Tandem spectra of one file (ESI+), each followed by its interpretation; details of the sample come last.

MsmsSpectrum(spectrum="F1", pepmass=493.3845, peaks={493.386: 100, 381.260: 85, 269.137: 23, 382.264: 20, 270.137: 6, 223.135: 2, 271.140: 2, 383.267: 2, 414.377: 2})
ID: Ion C28H54NaO5+, likely [M+Na]+ of C28H54O5; structure open. A better scan would help confirm this. Confidence 0.89. RT = 11.2 min.
Fragment ions: 493.386 C28H54NaO5+ precursor | 381.260 C20H38NaO5+

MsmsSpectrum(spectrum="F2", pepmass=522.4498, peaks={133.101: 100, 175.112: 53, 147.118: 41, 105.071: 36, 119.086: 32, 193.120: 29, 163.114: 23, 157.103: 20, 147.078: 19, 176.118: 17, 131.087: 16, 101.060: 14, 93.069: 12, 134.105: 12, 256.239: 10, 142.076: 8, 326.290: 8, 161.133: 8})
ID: Tentative composition C32H60NO4+. A better scan would help confirm this. RT = 11.5 min

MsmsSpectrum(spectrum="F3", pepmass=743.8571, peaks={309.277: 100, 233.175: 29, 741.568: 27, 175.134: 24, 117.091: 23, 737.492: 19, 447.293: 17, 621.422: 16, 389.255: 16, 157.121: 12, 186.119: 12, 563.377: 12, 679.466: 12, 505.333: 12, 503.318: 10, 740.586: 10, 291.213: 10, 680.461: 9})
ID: Low-mass fragments fit 117.091 C6H13O2+. RT = 11.3 min

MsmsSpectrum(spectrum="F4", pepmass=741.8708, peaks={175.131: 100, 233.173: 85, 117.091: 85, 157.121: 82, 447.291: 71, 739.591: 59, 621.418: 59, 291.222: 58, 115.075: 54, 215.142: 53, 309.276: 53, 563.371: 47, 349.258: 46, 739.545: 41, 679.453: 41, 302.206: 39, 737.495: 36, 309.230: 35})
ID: Low-mass fragments fit 117.091 C6H13O2+, 115.075 C6H11O2+. RT = 11.3 min

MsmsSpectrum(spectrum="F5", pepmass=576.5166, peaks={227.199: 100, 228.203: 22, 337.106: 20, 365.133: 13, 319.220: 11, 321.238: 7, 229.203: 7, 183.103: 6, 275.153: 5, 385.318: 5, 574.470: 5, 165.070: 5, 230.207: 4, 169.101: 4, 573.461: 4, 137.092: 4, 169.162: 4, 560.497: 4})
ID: Tentatively 2-[2-[2-(2-tridecoxyethoxy)ethoxy]ethoxy]ethyl dodecanoate, CCCCCCCCCCCCCOCCOCCOCCOCCOC(=O)CCCCCCCCCCC or a related isomer (C33H66O6, [M+NH4]+). Class: Fatty Acyls. A better scan would help confirm this. Confidence 0.50. RT = 11.5 min.
Fragment ions: 227.199 C14H27O2+ | 169.101 C13H13+
Structure candidates for C33H66O6 [M+NH4]+, most likely first: 2-[2-[2-(2-tridecoxyethoxy)ethoxy]ethoxy]ethyl dodecanoate, CCCCCCCCCCCCCOCCOCCOCCOCCOC(=O)CCCCCCCCCCC, p=0.50 | not listed, p=0.50

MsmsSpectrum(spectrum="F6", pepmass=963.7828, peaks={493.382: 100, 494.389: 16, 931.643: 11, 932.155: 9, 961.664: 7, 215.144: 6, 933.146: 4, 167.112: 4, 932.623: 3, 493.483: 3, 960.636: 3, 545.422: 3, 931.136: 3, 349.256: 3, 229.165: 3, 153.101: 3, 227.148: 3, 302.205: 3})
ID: Tentative composition C56H108NaO10+. Another ion of the same compound would help confirm this. Confidence 0.62. RT = 11.3 min.
Fragment ions: 493.382 C37H49+

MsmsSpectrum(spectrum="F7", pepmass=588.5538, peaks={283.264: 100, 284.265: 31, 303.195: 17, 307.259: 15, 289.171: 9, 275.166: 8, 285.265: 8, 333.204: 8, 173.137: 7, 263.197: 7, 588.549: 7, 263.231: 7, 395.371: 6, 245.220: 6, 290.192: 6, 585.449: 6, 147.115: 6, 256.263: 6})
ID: Tentative composition C35H74NO5+. A better scan would help confirm this. RT = 11.5 min

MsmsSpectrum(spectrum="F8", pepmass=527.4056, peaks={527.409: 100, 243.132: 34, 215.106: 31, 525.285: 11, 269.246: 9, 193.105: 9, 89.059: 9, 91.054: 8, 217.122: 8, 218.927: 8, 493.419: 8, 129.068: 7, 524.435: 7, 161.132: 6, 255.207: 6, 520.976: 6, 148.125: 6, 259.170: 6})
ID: Neutral losses: H2S to 493.419. Low-mass fragments fit 161.132 C12H17+, 91.054 C7H7+, 89.059 C4H9O2+. RT = 11.5 min

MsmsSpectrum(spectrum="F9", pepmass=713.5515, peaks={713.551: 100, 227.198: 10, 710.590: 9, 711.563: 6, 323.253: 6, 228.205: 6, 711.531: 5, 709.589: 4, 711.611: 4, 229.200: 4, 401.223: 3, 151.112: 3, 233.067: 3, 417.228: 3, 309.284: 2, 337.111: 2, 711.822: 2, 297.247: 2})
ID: Low-mass fragments fit 151.112 C10H15O+. RT = 11.3 min

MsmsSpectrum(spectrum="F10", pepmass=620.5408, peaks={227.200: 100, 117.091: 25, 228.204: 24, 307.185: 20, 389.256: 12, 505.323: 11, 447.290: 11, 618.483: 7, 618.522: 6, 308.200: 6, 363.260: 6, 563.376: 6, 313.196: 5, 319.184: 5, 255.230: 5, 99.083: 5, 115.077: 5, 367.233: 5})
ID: Tentative composition C35H74NO7+. A better scan would help confirm this. Confidence 0.55. RT = 11.4 min.
Fragment ions: 255.230 C16H31O2+ | 227.200 C14H27O2+ | 117.091 C6H13O2+
Structure candidates for C35H70O7 [M+NH4]+, most likely first: CCCCCCCCCCCCCOCCOCCOCCOCCOCCOC(=O)CCCCCCCCCCC, p=0.31 | not listed, p=0.69

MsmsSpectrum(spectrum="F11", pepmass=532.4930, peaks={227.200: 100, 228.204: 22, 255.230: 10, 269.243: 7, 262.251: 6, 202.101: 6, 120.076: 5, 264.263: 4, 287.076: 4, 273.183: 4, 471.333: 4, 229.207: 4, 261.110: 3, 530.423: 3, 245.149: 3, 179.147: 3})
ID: Ion C31H66NO5+, likely [M+NH4]+ of C31H62O5; structure open. Class: Fatty Acyls. A better scan would help confirm this. Confidence 0.88. RT = 11.7 min.
Fragment ions: 255.230 C16H31O2+ | 227.200 C14H27O2+
Structure candidates for C31H62O5 [M+NH4]+, most likely first: 2-[2-(2-tridecoxyethoxy)ethoxy]ethyl dodecanoate, CCCCCCCCCCCCCOCCOCCOCCOC(=O)CCCCCCCCCCC, p=0.28 | not listed, p=0.72

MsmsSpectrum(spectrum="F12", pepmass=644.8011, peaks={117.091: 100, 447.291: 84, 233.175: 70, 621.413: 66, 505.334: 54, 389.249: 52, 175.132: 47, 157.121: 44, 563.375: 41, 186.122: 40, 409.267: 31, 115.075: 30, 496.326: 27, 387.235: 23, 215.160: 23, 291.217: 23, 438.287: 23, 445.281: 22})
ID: Low-mass fragments fit 117.091 C6H13O2+, 115.075 C6H11O2+. RT = 11.7 min

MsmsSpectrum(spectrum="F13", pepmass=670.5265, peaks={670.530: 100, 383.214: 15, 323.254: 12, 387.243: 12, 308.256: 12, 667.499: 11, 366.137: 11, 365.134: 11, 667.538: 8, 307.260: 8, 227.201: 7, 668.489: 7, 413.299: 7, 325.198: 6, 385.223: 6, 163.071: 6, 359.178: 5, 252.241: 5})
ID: Unassigned. RT = 11.3 min

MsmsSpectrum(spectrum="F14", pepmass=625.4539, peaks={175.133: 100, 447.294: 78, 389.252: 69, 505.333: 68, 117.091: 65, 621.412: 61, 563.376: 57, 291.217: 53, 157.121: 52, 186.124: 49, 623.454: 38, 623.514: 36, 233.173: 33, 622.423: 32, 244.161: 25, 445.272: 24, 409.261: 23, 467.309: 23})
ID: Low-mass fragments fit 117.091 C6H13O2+. RT = 11.3 min

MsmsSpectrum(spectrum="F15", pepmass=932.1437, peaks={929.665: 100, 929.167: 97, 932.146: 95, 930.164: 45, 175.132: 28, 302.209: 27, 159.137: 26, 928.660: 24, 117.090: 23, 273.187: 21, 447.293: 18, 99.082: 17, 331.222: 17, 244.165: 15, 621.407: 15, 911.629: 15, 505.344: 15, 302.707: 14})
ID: Low-mass fragments fit 159.137 C9H19O2+. RT = 11.2 min

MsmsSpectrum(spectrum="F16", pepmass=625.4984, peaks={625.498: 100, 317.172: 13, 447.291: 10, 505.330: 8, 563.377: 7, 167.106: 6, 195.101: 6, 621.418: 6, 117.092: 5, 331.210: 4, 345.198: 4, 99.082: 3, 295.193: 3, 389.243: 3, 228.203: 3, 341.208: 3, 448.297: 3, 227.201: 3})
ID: Tentative composition C35H70NaO7+. Another ion of the same compound would help confirm this. RT = 11.5 min

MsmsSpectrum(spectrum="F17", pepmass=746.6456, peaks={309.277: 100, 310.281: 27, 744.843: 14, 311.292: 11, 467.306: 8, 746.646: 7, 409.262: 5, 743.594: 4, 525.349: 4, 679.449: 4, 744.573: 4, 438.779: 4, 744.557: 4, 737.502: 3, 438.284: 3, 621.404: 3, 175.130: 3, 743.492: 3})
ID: Candidate ion formulas, none certain: C43H88NO8+ (32% of fragment height). RT = 11.3 min

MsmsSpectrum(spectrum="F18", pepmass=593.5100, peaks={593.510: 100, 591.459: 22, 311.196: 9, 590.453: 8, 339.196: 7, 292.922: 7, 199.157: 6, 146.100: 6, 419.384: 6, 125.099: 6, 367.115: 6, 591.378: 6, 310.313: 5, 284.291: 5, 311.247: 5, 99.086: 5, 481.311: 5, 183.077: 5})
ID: Tentative composition C35H70NaO5+. Another ion of the same compound would help confirm this. RT = 11.4 min

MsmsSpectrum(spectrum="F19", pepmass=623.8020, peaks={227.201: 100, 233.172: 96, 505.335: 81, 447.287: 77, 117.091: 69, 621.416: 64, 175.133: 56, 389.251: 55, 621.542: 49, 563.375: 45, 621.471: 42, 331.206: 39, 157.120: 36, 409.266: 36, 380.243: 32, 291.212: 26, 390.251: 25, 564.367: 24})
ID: Low-mass fragments fit 117.091 C6H13O2+. RT = 11.3 min

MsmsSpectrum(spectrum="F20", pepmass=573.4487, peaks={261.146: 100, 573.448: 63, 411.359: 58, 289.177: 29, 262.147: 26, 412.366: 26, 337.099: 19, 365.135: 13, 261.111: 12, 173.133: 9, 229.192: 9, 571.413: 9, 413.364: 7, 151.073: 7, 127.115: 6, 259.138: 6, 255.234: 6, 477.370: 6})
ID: The ion is C36H61O5+. A better scan would help confirm this. RT = 11.2 min

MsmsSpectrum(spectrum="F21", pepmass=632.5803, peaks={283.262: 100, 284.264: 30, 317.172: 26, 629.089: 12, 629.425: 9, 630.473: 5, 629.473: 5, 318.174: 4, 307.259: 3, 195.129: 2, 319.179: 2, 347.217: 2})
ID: Tentative composition C37H78NO6+. Confidence 0.62. RT = 11.5 min.
Fragment ions: 283.262 C18H35O2+
Structure candidates for C37H74O6 [M+NH4]+, most likely first: CCCCCCCCCCCCCCCC(=O)OCCOCCOCCOCCOCCCCCCCCCCCCC, p=0.49 | not listed, p=0.51

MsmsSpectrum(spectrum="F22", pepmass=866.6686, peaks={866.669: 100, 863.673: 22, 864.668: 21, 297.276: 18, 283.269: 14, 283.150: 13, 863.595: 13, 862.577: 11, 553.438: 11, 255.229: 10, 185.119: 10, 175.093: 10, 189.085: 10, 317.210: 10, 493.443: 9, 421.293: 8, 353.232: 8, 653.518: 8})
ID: Tentative composition C48H93NNaO10+. Another ion of the same compound would help confirm this. RT = 11.4 min

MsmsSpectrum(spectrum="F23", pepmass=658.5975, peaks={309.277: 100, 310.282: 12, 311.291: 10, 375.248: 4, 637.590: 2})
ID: Tentative composition C39H80NO6+. Confidence 0.59. RT = 11.6 min.
Fragment ions: 309.277 C20H37O2+
Structure candidates for C39H76O6 [M+NH4]+, most likely first: CCCCCCCCC=CCCCCCCCC(=O)OCCOCCOCCOCCOCCCCCCCCCCCCC (in silico), p=0.15 | not listed, p=0.85

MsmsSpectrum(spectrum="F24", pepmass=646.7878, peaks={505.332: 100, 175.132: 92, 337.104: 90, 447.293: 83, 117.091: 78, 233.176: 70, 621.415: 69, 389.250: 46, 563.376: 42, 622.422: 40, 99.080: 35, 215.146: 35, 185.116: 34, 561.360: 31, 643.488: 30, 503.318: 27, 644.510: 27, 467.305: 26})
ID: Low-mass fragments fit 117.091 C6H13O2+, 99.080 C6H11O+. RT = 11.6 min

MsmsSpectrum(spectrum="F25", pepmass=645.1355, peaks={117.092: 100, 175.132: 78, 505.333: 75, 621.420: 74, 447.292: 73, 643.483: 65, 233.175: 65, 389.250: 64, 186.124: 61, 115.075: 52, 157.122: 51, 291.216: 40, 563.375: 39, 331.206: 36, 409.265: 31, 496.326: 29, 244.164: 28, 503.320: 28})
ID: Low-mass fragments fit 157.122 C9H17O2+, 115.075 C6H11O2+. RT = 11.7 min

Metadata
Sample origin: Homo sapiens
MS platform: maXis
Study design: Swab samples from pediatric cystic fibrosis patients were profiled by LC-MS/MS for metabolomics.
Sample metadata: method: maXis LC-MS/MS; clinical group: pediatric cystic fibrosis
Study: Pediatric CF samples
Accession: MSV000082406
